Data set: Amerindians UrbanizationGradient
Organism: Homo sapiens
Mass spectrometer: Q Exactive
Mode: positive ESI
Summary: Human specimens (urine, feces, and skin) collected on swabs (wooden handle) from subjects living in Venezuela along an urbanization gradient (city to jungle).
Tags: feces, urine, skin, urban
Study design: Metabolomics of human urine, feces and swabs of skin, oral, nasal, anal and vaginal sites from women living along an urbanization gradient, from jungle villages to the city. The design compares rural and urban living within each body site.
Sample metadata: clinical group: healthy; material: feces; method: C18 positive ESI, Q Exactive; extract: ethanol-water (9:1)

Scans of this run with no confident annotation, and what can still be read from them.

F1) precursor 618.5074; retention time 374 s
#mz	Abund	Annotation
67.0547	54	C5H7+
69.0704	30	C5H9+
81.0702	100	C6H9+
83.0858	27	C6H11+
93.0700	41	C7H9+
95.0856	97	C7H11+
97.1013	36	C7H13+
107.0857	36	C8H11+
109.1016	59	C8H13+
119.0857	39	C9H11+
121.1015	44
123.1171	32	C9H15+
133.1014	24	C10H13+
135.1171	42	C10H15+
147.1172	27	C11H15+
159.1171	25	C12H15+
161.1326	25	C12H17+
173.1328	27	C13H17+
-> Best ion formula, uncertain: C38H68NO5+. Confidence 0.56.

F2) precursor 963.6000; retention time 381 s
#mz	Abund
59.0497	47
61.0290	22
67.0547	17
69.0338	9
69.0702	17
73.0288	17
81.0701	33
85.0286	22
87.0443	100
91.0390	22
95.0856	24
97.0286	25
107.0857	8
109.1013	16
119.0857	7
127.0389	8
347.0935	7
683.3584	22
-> Low-mass fragments fit 119.0857 C9H11+, 109.1013 C8H13+, 107.0857 C8H11+, 95.0856 C7H11+, 91.0390 C3H7O3+, 87.0443 C4H7O2+, 85.0286 C4H5O2+, 81.0701 C6H9+, 73.0288 C3H5O2+, 69.0702 C5H9+, 67.0547 C5H7+, 61.0290 C2H5O2+, 59.0497 C3H7O+. No formula scored well. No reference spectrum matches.

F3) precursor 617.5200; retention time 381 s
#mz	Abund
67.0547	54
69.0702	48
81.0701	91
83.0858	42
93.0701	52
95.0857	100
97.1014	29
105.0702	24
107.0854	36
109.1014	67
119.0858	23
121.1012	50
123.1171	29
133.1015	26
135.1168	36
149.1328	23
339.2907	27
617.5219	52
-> Low-mass fragments fit 149.1328 C11H17+, 135.1168 C10H15+, 133.1015 C10H13+, 123.1171 C9H15+, 119.0858 C9H11+, 109.1014 C8H13+, 107.0854 C8H11+, 105.0702 C8H9+, 97.1014 C7H13+, 95.0857 C7H11+, 93.0701 C7H9+, 83.0858 C6H11+, 81.0701 C6H9+, 69.0702 C5H9+, 67.0547 C5H7+. No formula scored well. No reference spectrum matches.
